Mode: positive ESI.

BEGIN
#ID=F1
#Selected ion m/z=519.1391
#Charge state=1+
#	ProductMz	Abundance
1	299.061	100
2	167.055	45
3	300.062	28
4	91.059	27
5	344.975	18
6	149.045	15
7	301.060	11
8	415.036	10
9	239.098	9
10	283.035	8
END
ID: Reads as siloxane background ion. Retention 426 s.

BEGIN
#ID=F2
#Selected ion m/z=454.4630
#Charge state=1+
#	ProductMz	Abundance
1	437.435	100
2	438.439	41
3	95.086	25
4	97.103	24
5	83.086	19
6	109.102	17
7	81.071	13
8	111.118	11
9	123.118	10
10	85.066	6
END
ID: By mass alone: 109.102 C8H13+, 95.086 C7H11+, 83.086 C6H11+. Retention 426 s.

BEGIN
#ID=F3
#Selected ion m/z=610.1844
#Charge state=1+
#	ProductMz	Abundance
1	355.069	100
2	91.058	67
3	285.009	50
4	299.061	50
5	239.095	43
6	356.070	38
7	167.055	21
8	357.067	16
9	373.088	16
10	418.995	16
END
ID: Reads as siloxane background ion. Retention 425 s.

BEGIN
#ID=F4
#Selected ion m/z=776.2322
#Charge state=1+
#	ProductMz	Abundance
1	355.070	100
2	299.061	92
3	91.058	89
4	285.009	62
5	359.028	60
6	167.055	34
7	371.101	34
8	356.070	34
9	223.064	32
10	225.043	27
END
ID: Reads as siloxane background ion. Retention 428 s.

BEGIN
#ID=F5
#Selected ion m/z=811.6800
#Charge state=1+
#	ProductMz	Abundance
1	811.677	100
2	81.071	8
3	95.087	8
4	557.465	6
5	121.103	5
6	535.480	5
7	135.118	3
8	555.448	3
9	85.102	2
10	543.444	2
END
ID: The ion is C50H92NaO6+. This ion alone may not settle the call. Retention 461 s.

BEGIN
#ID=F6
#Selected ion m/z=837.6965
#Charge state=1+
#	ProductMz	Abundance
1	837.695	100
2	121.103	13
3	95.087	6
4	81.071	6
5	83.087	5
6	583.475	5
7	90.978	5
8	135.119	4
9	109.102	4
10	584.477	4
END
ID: Best ion formula, uncertain: C54H93O6+. Retention 450 s.

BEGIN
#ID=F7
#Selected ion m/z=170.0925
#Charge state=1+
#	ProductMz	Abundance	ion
1	124.087	100	C6H10N3+ loss of CH2O2
2	111.092	90	C6H11N2+ loss of CHNO2
3	130.061	80	C4H8N3O2+ loss of C3H4
4	89.071	76	C3H9N2O+ loss of C4H3NO
5	154.134	57
6	83.061	39	C4H7N2+ loss of C3H5NO2
7	98.072	38	C4H8N3+ loss of C3H4O2
8	113.108	35
9	85.077	33	C4H9N2+ loss of C3H3NO2
10	110.072	19	C5H8N3+ loss of C2H4O2
END
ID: Likely formula C7H11N3O2 ([M+H]+, ion C7H12N3O2+). Retention 456 s.

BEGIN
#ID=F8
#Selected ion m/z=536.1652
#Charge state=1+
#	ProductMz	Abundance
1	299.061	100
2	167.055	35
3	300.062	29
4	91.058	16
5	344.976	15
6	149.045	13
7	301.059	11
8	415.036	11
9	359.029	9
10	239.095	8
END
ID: Reads as siloxane background ion. Retention 475 s.

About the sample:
Mass spectrometer: Q Exactive
Preparation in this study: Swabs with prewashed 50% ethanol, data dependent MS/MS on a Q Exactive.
Sample metadata: run type: pooled QC
Dataset: MS Group 4 Person 4.1 through 4.4
